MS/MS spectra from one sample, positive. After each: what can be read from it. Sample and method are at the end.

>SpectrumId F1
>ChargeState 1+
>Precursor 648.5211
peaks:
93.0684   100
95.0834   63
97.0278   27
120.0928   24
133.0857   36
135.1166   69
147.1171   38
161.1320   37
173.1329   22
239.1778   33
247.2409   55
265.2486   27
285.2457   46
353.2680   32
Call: Small ions: 173.1329 C13H17+, 161.1320 C12H17+, 147.1171 C11H15+, 135.1166 C10H15+. RT = 5.5 min

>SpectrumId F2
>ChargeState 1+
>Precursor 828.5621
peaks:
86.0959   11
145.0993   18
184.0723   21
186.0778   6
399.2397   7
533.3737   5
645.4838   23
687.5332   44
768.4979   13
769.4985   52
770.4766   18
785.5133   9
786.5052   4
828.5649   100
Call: Losses from the precursor: C2H8NO4P to 687.5332. Small ions: 86.0959 C5H12N+. RT = 6.7 min

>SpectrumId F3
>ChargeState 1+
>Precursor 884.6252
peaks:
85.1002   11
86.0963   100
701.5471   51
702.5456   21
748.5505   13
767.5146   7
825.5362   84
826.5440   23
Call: Ion formula probably C50H88NNaO8P+. Likely class: Glycerophospholipids. Confidence 0.63. RT = 6.7 min.
Peaks:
- 826.5440: C47H80NaO8P+•
- 825.5362: C47H79NaO8P+ loss of C3H9N
- 86.0963: C5H12N+
- 85.1002: C6H13+

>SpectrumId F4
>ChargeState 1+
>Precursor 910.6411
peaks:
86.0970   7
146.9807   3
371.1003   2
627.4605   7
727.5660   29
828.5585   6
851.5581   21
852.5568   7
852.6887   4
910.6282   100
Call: Losses from the precursor: C3H9N to 851.5581. Small ions: 86.0970 C5H12N+. Often a marker: 86.0970 (leucine or isoleucine immonium); isomers are possible. RT = 6.7 min

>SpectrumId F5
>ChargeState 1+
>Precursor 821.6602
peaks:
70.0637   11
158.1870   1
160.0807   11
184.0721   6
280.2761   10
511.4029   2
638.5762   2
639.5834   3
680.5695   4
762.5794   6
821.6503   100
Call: Ion formula probably C46H91N2NaO6P+. Confidence 0.56. RT = 6.8 min.
Peaks:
- 821.6503: C46H91N2NaO6P+ (precursor)
- 762.5794: C43H82NNaO6P+ loss of C3H9N
- 511.4029: C29H56N2O3P+

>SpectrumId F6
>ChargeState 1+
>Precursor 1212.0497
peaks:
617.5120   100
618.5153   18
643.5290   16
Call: Ion formula probably C74H140NaO10+. Some main peaks are unassigned, so the spectrum may be mixed. RT = 6.9 min

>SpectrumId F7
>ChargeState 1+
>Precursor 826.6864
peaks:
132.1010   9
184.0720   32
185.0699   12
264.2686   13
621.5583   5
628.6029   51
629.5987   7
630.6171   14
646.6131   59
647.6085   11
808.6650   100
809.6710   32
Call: Losses from the precursor: H2O to 808.6650, C6H12O6 to 646.6131. RT = 6.9 min

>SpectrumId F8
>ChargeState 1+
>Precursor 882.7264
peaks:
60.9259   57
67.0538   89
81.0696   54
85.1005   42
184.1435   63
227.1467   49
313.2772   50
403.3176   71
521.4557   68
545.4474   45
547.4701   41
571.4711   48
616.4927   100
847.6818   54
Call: Ion formula probably C55H96NO7+. Confidence 0.56. RT = 7.1 min.
Peaks:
- 847.6818: C55H91O6+ loss of H2O + NH3
- 616.4927: C38H66NO5+
- 571.4711: C37H63O4+
- 547.4701: C35H63O4+
- 521.4557: C33H61O4+
- 403.3176: C26H43O3+
- 313.2772: C22H35N+•
- 85.1005: C6H13+
- 81.0696: C6H9+
- 67.0538: C5H7+

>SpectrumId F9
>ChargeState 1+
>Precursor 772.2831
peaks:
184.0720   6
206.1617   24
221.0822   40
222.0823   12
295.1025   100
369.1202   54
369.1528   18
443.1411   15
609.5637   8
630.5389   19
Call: Reads as siloxane background ion. Confidence 0.95. RT = 7.1 min

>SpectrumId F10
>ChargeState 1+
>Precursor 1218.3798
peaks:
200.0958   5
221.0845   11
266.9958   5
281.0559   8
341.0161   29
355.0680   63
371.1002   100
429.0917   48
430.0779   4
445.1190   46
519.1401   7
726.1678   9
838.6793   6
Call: Reads as siloxane background ion. Confidence 0.95. RT = 7.2 min

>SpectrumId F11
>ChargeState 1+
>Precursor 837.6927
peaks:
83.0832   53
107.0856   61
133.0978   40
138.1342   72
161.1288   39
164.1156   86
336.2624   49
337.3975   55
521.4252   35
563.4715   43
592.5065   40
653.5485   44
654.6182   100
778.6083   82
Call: Losses from the precursor: C3H9N to 778.6083. Small ions: 107.0856 C8H11+. RT = 7.3 min

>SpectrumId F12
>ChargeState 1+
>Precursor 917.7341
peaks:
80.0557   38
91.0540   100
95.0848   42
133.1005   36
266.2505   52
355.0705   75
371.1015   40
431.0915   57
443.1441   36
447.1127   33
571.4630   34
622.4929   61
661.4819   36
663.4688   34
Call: Small ions: 133.1005 C10H13+, 95.0848 C7H11+, 91.0540 C7H7+. Often a marker: 91.0540 (benzyl or tropylium); isomers are possible. RT = 7.4 min

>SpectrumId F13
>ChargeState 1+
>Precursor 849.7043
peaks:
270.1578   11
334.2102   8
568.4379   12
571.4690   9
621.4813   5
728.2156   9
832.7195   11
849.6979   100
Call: Ion formula probably C55H93O6+. RT = 7.7 min

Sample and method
Instrument: 6560 Q-TOF LC/MS
Study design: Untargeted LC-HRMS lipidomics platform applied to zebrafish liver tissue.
This injection: run type: pooled QC
Title: Lipidomics of zebrafish liver tissues
